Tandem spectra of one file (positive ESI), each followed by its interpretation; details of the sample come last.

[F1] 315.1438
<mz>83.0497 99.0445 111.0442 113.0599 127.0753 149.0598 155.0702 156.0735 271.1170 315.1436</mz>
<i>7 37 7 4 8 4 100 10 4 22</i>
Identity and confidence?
Ranked ion formulas (unconfirmed): C15H23O7+, score 0.90. If right, neutral C15H22O7, [M+H]+. Assuming C15H23O7+: peaks explained: 127.0753 C7H11O2+, 111.0442 C6H7O2+, 99.0445 C5H7O2+, 83.0497 C5H7O+. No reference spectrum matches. tR 4.9 min.

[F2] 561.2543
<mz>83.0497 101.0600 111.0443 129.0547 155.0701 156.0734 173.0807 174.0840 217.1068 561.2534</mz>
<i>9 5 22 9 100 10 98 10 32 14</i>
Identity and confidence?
Ion formula probably C26H41O13+. Another ion of the same compound would help confirm this. tR 4.9 min.
Peak assignments: 83.0497: C5H7O+; 101.0600: C5H9O2+; 111.0443: C6H7O2+; 129.0547: C6H9O3+; 173.0807: C8H13O4+; 217.1068: C10H17O5+; 561.2534: precursor

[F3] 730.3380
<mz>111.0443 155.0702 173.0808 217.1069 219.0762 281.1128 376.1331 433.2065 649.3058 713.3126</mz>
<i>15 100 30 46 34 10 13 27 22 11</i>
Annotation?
Neutral losses: NH3 to 713.3126. Small ions: 111.0443 C6H7O2+. Ranked ion formulas (unconfirmed): C33H52N3O15+, score 0.30. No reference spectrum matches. tR 4.9 min.

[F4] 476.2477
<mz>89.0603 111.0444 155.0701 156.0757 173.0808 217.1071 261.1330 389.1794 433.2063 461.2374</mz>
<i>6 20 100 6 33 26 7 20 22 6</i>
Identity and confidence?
Ion formula probably C22H38NO10+. Another ion of the same compound would help confirm this. tR 4.9 min.
Peak assignments: 89.0603: C4H9O2+; 111.0444: C6H7O2+; 173.0808: C8H13O4+; 217.1071: C10H17O5+; 261.1330: C12H21O6+; 389.1794: C18H29O9+ (loss of C4H9NO); 433.2063: C20H33O10+ (loss of C2H5N)

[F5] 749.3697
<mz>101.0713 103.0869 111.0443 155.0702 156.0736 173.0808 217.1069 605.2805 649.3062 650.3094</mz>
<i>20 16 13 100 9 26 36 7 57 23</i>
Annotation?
Small ions: 111.0443 C6H7O2+, 103.0869 C4H11N2O+, 101.0713 C4H9N2O+. Ranked ion formulas (unconfirmed): C34H57N2O16+, score 0.17. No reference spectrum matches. tR 4.9 min.

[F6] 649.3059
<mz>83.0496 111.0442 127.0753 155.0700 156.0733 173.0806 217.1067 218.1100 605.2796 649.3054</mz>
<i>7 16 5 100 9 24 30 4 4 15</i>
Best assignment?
Ion formula probably C30H49O15+. tR 4.9 min.
Chance of each structure for C30H48O15 [M+H]+: O=C1CCCCC(=O)OCCOCCOC(=O)CCCCC(=O)OCCOCCOC(=O)CCCCC(=O)OCCOCCO1 (in silico) (22%); none of these (78%)
Peak assignments: 83.0496: C5H7O+; 111.0442: C6H7O2+; 127.0753: C7H11O2+; 173.0806: C8H13O4+; 217.1067: C10H17O5+; 649.3054: precursor

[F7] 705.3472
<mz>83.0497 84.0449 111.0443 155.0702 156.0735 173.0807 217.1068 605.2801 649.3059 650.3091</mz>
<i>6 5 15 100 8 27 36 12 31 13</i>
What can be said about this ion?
Small ions: 111.0443 C6H7O2+, 84.0449 C4H6NO+, 83.0497 C5H7O+. No formula scored well. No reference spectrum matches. tR 4.9 min.

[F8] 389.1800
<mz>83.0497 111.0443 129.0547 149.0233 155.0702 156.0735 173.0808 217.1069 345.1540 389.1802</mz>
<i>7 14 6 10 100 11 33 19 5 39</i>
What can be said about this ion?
Tentatively 1,4,7,14,17-pentaoxacyclotricosane-8,13,18,23-tetrone, O=C1CCCCC(=O)OCCOC(=O)CCCCC(=O)OCCOCCO1 (C18H28O9, [M+H]+). tR 4.9 min.
Chance of each structure for C18H28O9 [M+H]+: 1,4,7,14,17-pentaoxacyclotricosane-8,13,18,23-tetrone, O=C1CCCCC(=O)OCCOC(=O)CCCCC(=O)OCCOCCO1 (65%); none of these (35%)
Peak assignments: 83.0497: C5H7O+; 111.0443: C6H7O2+; 129.0547: C6H9O3+; 149.0233: C8H5O3+; 173.0808: C8H13O4+; 217.1069: C10H17O5+ (loss of C8H12O4); 345.1540: C16H25O8+ (loss of C2H4O); 389.1802: precursor

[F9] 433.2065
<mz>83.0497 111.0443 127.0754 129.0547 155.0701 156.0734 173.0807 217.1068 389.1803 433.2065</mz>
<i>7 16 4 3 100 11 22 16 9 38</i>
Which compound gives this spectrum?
Tentatively 1,4,7,14,17,20-hexaoxacyclohexacosane-8,13,21,26-tetrone, O=C1CCCCC(=O)OCCOCCOC(=O)CCCCC(=O)OCCOCCO1 (C20H32O10, [M+H]+). Class: Carboxylic acids and derivatives. tR 4.9 min.
Chance of each structure for C20H32O10 [M+H]+: 1,4,7,14,17,20-hexaoxacyclohexacosane-8,13,21,26-tetrone, O=C1CCCCC(=O)OCCOCCOC(=O)CCCCC(=O)OCCOCCO1 (67%); none of these (33%)
Peak assignments: 83.0497: C5H7O+; 111.0443: C6H7O2+; 127.0754: C7H11O2+; 173.0807: C8H13O4+; 217.1068: C10H17O5+; 389.1803: C18H29O9+ (loss of C2H4O); 433.2065: precursor

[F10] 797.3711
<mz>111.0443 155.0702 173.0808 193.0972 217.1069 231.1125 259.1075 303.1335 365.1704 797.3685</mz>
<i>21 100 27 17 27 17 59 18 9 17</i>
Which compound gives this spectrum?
Small ions: 111.0443 C6H7O2+. No formula scored well. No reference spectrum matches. tR 4.9 min.

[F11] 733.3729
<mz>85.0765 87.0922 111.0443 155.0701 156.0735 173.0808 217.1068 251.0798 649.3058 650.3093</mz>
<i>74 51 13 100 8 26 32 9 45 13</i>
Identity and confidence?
Small ions: 111.0443 C6H7O2+, 87.0922 C4H11N2+, 85.0765 C4H9N2+. No formula scored well. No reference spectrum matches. tR 4.9 min.

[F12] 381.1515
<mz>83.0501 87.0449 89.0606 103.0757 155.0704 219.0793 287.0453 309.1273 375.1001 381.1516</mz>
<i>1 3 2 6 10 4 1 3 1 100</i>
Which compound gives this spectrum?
Small ions: 103.0757 C5H11O2+, 89.0606 C4H9O2+, 87.0449 C4H7O2+, 83.0501 C5H7O+. Possible markers: 89.0606 (polyethylene glycol unit). Ranked ion formulas (unconfirmed): C15H29N2O5S2+, score 0.16; C17H26NaO8+, score 0.14. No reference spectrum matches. tR 4.9 min.

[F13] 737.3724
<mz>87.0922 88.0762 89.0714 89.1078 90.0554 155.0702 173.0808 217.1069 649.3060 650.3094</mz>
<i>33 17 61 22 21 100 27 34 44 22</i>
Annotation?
Small ions: 90.0554 C3H8NO2+, 89.1078 C4H13N2+, 89.0714 C3H9N2O+, 88.0762 C4H10NO+, 87.0922 C4H11N2+. No formula scored well. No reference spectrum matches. tR 4.9 min.

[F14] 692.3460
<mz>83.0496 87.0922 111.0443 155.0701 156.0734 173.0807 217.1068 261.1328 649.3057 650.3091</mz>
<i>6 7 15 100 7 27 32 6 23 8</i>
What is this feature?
Ion formula probably C32H54NO15+. Another ion of the same compound would help confirm this. tR 4.9 min.
Peak assignments: 83.0496: C5H7O+; 111.0443: C6H7O2+; 173.0807: C8H13O4+; 217.1068: C10H17O5+; 261.1328: C12H21O6+; 649.3057: C30H49O15+ (loss of C2H5N)

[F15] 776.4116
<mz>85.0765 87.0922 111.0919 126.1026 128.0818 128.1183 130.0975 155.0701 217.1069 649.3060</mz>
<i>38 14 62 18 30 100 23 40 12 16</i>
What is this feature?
Small ions: 130.0975 C5H12N3O+, 128.1183 C6H14N3+, 128.0818 C5H10N3O+, 126.1026 C6H12N3+, 111.0919 C6H11N2+, 87.0922 C4H11N2+, 85.0765 C4H9N2+. No formula scored well. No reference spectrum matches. tR 4.9 min.

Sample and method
Source: Homo sapiens
Mass spectrometer: Q Exactive
Study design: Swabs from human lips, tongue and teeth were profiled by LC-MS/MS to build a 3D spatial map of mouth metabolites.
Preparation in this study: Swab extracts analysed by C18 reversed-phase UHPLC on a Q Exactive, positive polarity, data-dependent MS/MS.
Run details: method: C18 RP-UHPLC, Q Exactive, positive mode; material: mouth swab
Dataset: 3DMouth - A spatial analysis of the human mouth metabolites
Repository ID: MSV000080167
